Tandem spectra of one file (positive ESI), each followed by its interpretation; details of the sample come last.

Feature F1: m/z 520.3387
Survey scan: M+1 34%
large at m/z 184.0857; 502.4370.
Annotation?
Tentatively the lipid LPC 18:2 (C26H51NO7P, [M]+). A better scan would help confirm this. Observed at 82.3 min. Collision energy 35.

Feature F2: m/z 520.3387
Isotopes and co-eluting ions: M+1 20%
large at m/z 184.0401 [C11H6NO2+]; 502.5073.
What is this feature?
Tentatively the lipid LPC 18:2 (C26H50NO7P, [M+H]+). A better scan would help confirm this. Observed at 81.7 min. Collision energy 35.

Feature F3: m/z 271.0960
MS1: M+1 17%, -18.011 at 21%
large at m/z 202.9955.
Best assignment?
Tentative composition C16H15O4+. A better scan would help confirm this. Some main peaks are unassigned, so the spectrum may be mixed. Observed at 82.4 min. Collision energy 35.

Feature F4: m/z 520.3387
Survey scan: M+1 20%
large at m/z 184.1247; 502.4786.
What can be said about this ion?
Tentatively the lipid LPC 18:2 (C26H50NO7P, [M+H]+). A better scan would help confirm this. Observed at 81.7 min. Collision energy 35.

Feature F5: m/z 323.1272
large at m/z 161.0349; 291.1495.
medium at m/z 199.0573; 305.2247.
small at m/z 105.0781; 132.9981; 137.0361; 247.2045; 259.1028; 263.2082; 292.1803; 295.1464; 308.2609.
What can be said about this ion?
Tentative composition C20H19O4+. A better scan would help confirm this. Some main peaks are unassigned, so the spectrum may be mixed. Observed at 82.1 min. Collision energy 35.

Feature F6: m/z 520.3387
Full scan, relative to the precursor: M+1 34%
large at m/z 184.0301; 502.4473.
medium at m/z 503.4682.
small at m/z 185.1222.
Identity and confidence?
Tentatively the lipid LPC 18:2 (C26H51NO7P, [M]+). A better scan would help confirm this. Observed at 82.4 min. Collision energy 35.

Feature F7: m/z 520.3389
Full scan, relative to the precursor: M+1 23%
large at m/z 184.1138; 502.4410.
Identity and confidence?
Tentative composition C26H51NO7P+. A better scan would help confirm this. Observed at 82.3 min. Collision energy 35.

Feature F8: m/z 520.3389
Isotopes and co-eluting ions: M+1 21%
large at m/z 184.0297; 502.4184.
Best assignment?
Tentative composition C26H51NO7P+. A better scan would help confirm this. Observed at 81.8 min. Collision energy 35.

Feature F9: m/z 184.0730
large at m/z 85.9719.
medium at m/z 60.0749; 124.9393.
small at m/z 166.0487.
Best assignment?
Tentative composition C5H15NO4P+. Possibly formed in the source. Some main peaks are unassigned, so the spectrum may be mixed. The spectrum may be mixed. Observed at 81.4 min. Collision energy 35.

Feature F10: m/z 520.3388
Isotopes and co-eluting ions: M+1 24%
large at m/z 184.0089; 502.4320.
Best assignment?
Tentative composition C26H51NO7P+. A better scan would help confirm this. Observed at 82.3 min. Collision energy 35.

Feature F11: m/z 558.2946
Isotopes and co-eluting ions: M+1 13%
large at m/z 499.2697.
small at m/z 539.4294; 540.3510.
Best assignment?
Tentative composition C26H50KNO7P+. Another ion of the same compound would help confirm this. Some main peaks are unassigned, so the spectrum may be mixed. Observed at 81.5 min. Collision energy 35.

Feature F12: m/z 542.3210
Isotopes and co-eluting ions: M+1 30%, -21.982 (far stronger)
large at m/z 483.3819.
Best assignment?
Tentative composition C26H50NNaO7P+. Another ion of the same compound would help confirm this. Some main peaks are unassigned, so the spectrum may be mixed. Observed at 81.5 min. Collision energy 35.

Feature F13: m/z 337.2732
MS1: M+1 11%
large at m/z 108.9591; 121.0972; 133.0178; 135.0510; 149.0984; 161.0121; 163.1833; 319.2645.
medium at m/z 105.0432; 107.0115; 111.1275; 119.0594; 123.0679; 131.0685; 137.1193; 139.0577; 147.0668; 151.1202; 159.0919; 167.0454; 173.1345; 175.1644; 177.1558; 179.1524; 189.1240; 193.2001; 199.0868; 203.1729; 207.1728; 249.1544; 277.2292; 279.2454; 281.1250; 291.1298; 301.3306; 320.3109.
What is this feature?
Tentative composition C21H37O3+. Some main peaks are unassigned, so the spectrum may be mixed. Observed at 82.1 min. Collision energy 35.

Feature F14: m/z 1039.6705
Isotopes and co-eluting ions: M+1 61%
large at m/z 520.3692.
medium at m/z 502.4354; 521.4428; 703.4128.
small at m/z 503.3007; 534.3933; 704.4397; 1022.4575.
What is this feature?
Tentative composition C52H101N2O14P2+. Another ion of the same compound would help confirm this. Some main peaks are unassigned, so the spectrum may be mixed. Observed at 81.9 min. Collision energy 35.

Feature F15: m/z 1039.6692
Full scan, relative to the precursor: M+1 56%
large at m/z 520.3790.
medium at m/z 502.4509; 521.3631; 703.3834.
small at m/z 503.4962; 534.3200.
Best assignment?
Tentative composition C52H101N2O14P2+. Another ion of the same compound would help confirm this. Some main peaks are unassigned, so the spectrum may be mixed. Observed at 81.4 min. Collision energy 35.

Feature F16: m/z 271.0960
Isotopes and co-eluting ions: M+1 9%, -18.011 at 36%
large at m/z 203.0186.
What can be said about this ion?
Tentative composition C16H15O4+. A better scan would help confirm this. Some main peaks are unassigned, so the spectrum may be mixed. Observed at 82.3 min. Collision energy 35.

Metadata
Listed for the study as a whole: Petroselinum crispum, blank sample
Mass spectrometer: LTQ-FT (Thermo Fisher Scientific)
Sample: tissue: root; treatment: cultivation shelf grown; organism: Petroselinum crispum; cultivar: Paramount
Data set: LC-MS analysis of parsley
Accession: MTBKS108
